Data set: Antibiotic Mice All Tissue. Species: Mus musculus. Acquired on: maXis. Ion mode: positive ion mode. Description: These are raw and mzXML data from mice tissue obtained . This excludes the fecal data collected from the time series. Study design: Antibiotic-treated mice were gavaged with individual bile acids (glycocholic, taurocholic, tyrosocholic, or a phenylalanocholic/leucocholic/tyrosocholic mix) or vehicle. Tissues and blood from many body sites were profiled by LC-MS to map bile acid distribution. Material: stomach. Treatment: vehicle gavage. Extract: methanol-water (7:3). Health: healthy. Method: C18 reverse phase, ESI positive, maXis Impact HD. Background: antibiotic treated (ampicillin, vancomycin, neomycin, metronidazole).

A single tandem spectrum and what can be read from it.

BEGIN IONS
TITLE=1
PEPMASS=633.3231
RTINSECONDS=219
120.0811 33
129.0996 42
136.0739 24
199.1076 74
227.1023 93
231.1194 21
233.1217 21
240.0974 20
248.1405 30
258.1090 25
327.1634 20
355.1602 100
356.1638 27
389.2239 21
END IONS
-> Fragments with one fitting formula: 120.0811 C8H10N+. Possible markers: 120.0811 (phenylalanine immonium). No formula scored well. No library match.
